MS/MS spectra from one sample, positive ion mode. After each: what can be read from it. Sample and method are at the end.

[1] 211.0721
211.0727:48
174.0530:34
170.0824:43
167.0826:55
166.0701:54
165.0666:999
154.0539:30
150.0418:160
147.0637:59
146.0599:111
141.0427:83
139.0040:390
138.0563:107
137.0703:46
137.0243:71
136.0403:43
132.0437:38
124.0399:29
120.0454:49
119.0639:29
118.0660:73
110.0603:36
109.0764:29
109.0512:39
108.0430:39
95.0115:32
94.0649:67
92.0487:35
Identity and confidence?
Ion C9H11N2O4+, likely [M+H]+ of C9H10N2O4; structure open. Likely class: Carboxylic acids and derivatives. (p = 0.77). RT = 0.5 min.
Structure candidates for C9H10N2O4 [M+H]+, most likely first: 2-[(1-methyl-6-oxopyridine-3-carbonyl)amino]acetic acid, Cn1cc(C(=O)NCC(=O)O)ccc1=O (0.23); other (0.77)
Annotated peaks: 94.0649 C6H8N+; 118.0660 C8H8N+; 120.0454 C7H6NO+; 136.0403 C7H6NO2+; 137.0243 C7H5O3+; 138.0563 C7H8NO2+; 165.0666 C8H9N2O2+; 167.0826 C8H11N2O2+; 211.0727 C9H11N2O4+ (precursor)

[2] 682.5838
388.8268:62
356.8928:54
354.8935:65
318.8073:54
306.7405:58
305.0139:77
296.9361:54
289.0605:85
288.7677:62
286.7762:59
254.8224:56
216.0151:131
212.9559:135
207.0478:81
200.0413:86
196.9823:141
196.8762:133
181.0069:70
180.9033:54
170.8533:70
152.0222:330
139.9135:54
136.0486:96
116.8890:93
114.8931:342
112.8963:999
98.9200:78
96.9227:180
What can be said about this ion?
Likely inorganic or metal-containing ion. (p = 0.65). RT = 0.2 min

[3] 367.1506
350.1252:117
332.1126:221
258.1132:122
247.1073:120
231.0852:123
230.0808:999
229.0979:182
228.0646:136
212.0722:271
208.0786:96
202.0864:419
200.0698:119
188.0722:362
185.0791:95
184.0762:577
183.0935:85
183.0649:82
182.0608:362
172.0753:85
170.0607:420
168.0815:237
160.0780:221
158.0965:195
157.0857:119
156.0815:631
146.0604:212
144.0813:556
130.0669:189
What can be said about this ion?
Possibly a dimer of the ion at 184.0762. Losses from the precursor: NH3 to 350.1252. Low-mass fragments fit 156.0815 C11H10N+, 144.0813 C10H10N+. No confident formula. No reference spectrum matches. RT = 0.5 min

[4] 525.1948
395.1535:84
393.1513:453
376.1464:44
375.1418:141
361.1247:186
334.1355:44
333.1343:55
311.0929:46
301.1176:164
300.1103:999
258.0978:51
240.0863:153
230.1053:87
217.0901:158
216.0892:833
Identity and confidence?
Tentatively COC(=O)NC(C(=O)OC)C(O)Cc1c(C)nc2n(C)c3c(ncn3C3OC(CO)C(O)C3O)c(=O)n12 (C21H28N6O10, [M+H]+). (p = 0.57). RT = 2.8 min.
Structure candidates for C21H28N6O10 [M+H]+, most likely first: COC(=O)NC(C(=O)OC)C(O)Cc1c(C)nc2n(C)c3c(ncn3C3OC(CO)C(O)C3O)c(=O)n12 (0.57); other (0.43)
Annotated peaks: 216.0892 C10H10N5O+; 230.1053 C11H12N5O+; 240.0863 C9H12N4O4+•; 258.0978 C11H16NO6+; 361.1247 C12H19N5O8+•

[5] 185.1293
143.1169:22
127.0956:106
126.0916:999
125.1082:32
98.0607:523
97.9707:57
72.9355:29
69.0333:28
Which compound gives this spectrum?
Likely N-[3-(2-oxopyrrolidin-1-yl)propyl]acetamide, CC(=O)NCCCN1CCCC1=O (C9H16N2O2, [M+H]+). (p = 0.76). RT = 0.8 min.
Structure candidates for C9H16N2O2 [M+H]+, most likely first: N-[3-(2-oxopyrrolidin-1-yl)propyl]acetamide, CC(=O)NCCCN1CCCC1=O (0.76); other (0.24)
Annotated peaks: 98.0607 C5H8NO+; 126.0916 C7H12NO+ (piece *CCCN1CCCC1=O)

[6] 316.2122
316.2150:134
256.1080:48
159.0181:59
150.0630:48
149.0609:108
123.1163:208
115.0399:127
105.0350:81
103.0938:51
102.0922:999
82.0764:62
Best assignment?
Tentatively the lipid CAR 9:1;O (C16H29NO5, [M+H]+). This scan alone may not settle the call. (p = 0.64). RT = 2.5 min.
Annotated peaks: 102.0922 C5H12NO+; 105.0350 C7H5O+; 115.0399 C5H7O3+; 149.0609 C9H9O2+; 316.2150 C16H30NO5+ (precursor)

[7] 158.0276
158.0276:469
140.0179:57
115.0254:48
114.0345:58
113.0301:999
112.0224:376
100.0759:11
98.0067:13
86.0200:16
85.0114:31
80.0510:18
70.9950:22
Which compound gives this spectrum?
Likely Cc1ncsc1CC(=O)O (C6H7NO2S, [M+H]+). (p = 0.74). RT = 0.6 min.
Structure candidates for C6H7NO2S [M+H]+, most likely first: Cc1ncsc1CC(=O)O (0.74); other (0.26)
Annotated peaks: 112.0224 C5H6NS+; 140.0179 C6H6NOS+; 158.0276 C6H8NO2S+ (precursor)

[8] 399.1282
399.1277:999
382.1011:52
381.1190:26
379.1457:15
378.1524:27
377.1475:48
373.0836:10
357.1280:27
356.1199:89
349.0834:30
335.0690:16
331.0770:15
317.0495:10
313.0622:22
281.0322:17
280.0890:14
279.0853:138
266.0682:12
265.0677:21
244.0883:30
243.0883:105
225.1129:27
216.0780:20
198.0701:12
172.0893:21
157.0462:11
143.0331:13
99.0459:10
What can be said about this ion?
Tentatively Riboflavin, Cc1cc2nc3c(=O)[nH]c(=O)nc-3n(CC(O)C(O)C(O)CO)c2cc1C (C17H20N4O6, [M+Na]+). Likely class: Pteridines and derivatives. (p = 0.61). RT = 2.8 min.
Structure candidates for C17H20N4O6 [M+Na]+, most likely first: Riboflavin, Cc1cc2nc3c(=O)[nH]c(=O)nc-3n(CC(O)C(O)C(O)CO)c2cc1C (0.61); Cc1cc2nc(-c3nnco3)c(=O)n(CC(O)C(O)C(O)CO)c2cc1C (0.13); Cc1cc(CC(O)C(O)C(O)CO)c2nc3[nH]c(=O)[nH]c(=O)c3nc2c1C (0.09); Cc1cc2nc3c(=O)[nH]c(=O)[nH]c3nc2cc1CCC(O)C(O)C(O)CO (0.04); other (0.13)
Annotated peaks: 157.0462 C2H9N2O6+; 172.0893 C12H12O+•; 216.0780 C11H10N3O2+; 244.0883 C16H10N3+; 265.0677 C9H12N3NaO5+•; 266.0682 C12H12NO6+; 279.0853 C12H16NaO6+; 381.1190 C17H18N4NaO5+; 399.1277 C17H20N4NaO6+ (precursor)

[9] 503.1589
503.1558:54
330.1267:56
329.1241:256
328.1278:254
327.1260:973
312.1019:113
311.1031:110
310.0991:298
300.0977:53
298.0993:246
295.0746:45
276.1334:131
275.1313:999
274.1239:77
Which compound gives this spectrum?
Tentatively O=C(O)C1OC(Oc2cnc3c(c2)CCc2cc(Cl)ccc2C3=C2CCNCC2)C(O)C(O)C1O or a related isomer (C25H27ClN2O7, [M+H]+). (p = 0.54). RT = 3.1 min.
Structure candidates for C25H27ClN2O7 [M+H]+, most likely first: O=C(O)C1OC(Oc2cnc3c(c2)CCc2cc(Cl)ccc2C3=C2CCNCC2)C(O)C(O)C1O (0.54); other (0.46)
Annotated peaks: 274.1239 C19H16NO+; 275.1313 C19H17NO+•; 295.0746 C15H16ClO4+; 298.0993 C15H19ClO4+•; 310.0991 C16H19ClO4+•; 312.1019 C15H19ClNO4+; 503.1558 C25H28ClN2O7+ (precursor)

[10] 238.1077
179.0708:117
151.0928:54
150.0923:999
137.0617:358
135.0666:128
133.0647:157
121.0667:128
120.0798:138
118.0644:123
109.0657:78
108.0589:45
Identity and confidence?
Ion C12H16NO4+, likely [M+H]+ of C12H15NO4; structure open. Likely class: Carboxylic acids and derivatives. This scan alone may not settle the call. (p = 0.92). RT = 3.2 min.
Structure candidates for C12H15NO4 [M+H]+, most likely first: N-lactoyl-phenylalanine, CC(O)C(=O)NC(Cc1ccccc1)C(=O)O (0.06); 2-[(2S)-2-amino-3-phenylpropanoyl]oxypropanoic acid, CC(OC(=O)C(N)Cc1ccccc1)C(=O)O (0.04); other (0.90)
Annotated peaks: 109.0657 C7H9O+; 133.0647 C9H9O+; 135.0666 C5H11O4+; 150.0923 C9H12NO+; 179.0708 C10H11O3+

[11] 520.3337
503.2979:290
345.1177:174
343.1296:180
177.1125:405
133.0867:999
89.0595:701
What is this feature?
Likely undecaethylene glycol, OCCOCCOCCOCCOCCOCCOCCOCCOCCOCCOCCO (C22H46O12, [M+NH4]+). Likely class: Organooxygen compounds. (p = 0.74). RT = 3.2 min.
Structure candidates for C22H46O12 [M+NH4]+, most likely first: undecaethylene glycol, OCCOCCOCCOCCOCCOCCOCCOCCOCCOCCOCCO (0.74); other (0.26)
Annotated peaks: 89.0595 C4H9O2+ (piece *CCOCCO); 133.0867 C6H13O3+ (piece *CCOCCOCCO); 177.1125 C8H17O4+ (piece *CCOCCOCCOCCO)

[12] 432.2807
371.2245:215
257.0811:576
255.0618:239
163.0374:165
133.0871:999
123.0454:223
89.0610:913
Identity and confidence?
Tentative composition C18H42NO10+. Another ion of the same compound would help confirm this. (p = 0.86). RT = 3.0 min.
Annotated peaks: 89.0610 C4H9O2+; 123.0454 C7H7O2+; 133.0871 C6H13O3+

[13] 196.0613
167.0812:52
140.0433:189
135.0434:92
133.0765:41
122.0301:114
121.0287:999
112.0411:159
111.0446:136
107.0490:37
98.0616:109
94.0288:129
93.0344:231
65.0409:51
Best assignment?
Tentatively m-Hydroxyhippuric acid, O=C(O)CNC(=O)c1cccc(O)c1 (C9H9NO4, [M+H]+). (p = 0.52). RT = 0.9 min.
Structure candidates for C9H9NO4 [M+H]+, most likely first: m-Hydroxyhippuric acid, O=C(O)CNC(=O)c1cccc(O)c1 (0.52); Salicyluric acid, O=C(O)CNC(=O)c1ccccc1O (0.06); 4-Hydroxyhippuric acid, O=C(O)CNC(=O)c1ccc(O)cc1 (0.03); other (0.39)
Annotated peaks: 93.0344 C6H5O+; 94.0288 C5H4NO+; 111.0446 C6H7O2+; 121.0287 C7H5O2+

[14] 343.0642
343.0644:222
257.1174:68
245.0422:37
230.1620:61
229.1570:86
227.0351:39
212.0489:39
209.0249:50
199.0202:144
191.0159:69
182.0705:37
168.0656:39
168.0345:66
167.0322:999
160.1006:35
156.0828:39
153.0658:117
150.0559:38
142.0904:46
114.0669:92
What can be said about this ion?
Losses from the precursor: C6H8O6 to 167.0322. Low-mass fragments fit 114.0669 C4H8N3O+. No confident formula. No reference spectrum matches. RT = 0.4 min

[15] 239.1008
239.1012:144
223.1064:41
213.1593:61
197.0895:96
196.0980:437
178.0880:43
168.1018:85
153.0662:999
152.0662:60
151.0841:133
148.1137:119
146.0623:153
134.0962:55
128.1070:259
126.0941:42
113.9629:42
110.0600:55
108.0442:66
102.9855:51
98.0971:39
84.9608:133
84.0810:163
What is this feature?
Ion C9H16N2NaO4+, likely [M+Na]+ of C9H16N2O4; structure open. Likely class: Carboxylic acids and derivatives. This scan alone may not settle the call. (p = 0.92). RT = 0.4 min.
Structure candidates for C9H16N2O4 [M+Na]+, most likely first: N-acetyltheanine, CCNC(=O)CCC(NC(C)=O)C(=O)O (0.16); other (0.84)
Annotated peaks: 84.0810 C5H10N+; 108.0442 C6H6NO+; 110.0600 C6H8NO+; 128.1070 C7H14NO+; 151.0841 C6H12N2NaO+; 153.0662 C7H9N2O2+; 239.1012 C9H16N2NaO4+ (precursor)

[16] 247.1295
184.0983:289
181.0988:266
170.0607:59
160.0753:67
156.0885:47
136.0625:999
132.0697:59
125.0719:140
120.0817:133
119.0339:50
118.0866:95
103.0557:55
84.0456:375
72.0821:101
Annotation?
Ion C10H19N2O5+, likely [M+H]+ of C10H18N2O5; structure open. Likely class: Carboxylic acids and derivatives. (p = 0.79). RT = 0.5 min.
Structure candidates for C10H18N2O5 [M+H]+, most likely first: gamma-glutamylvaline, CC(C)C(NC(=O)CCC(N)C(=O)O)C(=O)O (0.27); 2-amino-5-[[(1S)-1-carboxybutyl]amino]-5-oxopentanoic acid, CCCC(NC(=O)CCC(N)C(=O)O)C(=O)O (0.07); other (0.66)
Annotated peaks: 72.0821 C4H10N+; 84.0456 C4H6NO+; 103.0557 C8H7+; 118.0866 C5H12NO2+; 119.0339 C4H7O4+; 120.0817 C8H10N+; 125.0719 C6H9N2O+; 181.0988 C9H13N2O2+; 184.0983 C9H14NO3+

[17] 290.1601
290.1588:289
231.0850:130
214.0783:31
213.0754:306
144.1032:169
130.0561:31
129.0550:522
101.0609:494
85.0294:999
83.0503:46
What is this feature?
Tentatively the lipid CAR 6:1;O2 (C13H23NO6, [M+H]+). (p = 0.75). RT = 0.6 min.
Annotated peaks: 83.0503 C5H7O+; 85.0294 C4H5O2+; 101.0609 C5H9O2+; 129.0550 C6H9O3+; 144.1032 C7H14NO2+; 290.1588 C13H24NO6+ (precursor)

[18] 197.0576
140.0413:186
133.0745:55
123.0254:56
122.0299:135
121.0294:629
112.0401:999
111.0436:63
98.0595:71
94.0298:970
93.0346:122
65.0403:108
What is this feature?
Low-mass fragments fit 112.0401 C5H6NO2+, 94.0298 C5H4NO+, 93.0346 C6H5O+. No confident formula. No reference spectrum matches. RT = 0.9 min

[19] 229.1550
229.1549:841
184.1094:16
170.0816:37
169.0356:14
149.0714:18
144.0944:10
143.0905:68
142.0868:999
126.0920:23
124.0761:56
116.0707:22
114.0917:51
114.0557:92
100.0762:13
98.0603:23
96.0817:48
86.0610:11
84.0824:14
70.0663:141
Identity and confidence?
Tentatively Tmap, CC(C(=O)N1CCCC1C(=O)[O-])[N+](C)(C)C (C11H21N2O3, [M]+). (p = 0.68). RT = 0.3 min.
Structure candidates, most likely first: Tmap, CC(C(=O)N1CCCC1C(=O)[O-])[N+](C)(C)C as [M]+ (0.68); C[N+](C)(C)CCC(=O)N1CCCC1C(=O)O as [M]+ (in silico) (0.03); other (0.29)
Annotated peaks: 70.0663 C4H8N+; 96.0817 C6H10N+; 114.0557 C5H8NO2+; 114.0917 C6H12NO+; 124.0761 C7H10NO+; 142.0868 C7H12NO2+; 229.1549 C11H21N2O3+ (precursor)

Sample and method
Organism: Homo sapiens
Instrument: maXis
Preparation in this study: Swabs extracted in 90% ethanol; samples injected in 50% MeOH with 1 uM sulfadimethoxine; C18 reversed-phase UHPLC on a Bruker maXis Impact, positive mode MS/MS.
Method: C18 RP-UHPLC, positive, Bruker maXis Impact
Treatment: before probiotic supplement
Material: urine
Clinical group: pregnant
Study: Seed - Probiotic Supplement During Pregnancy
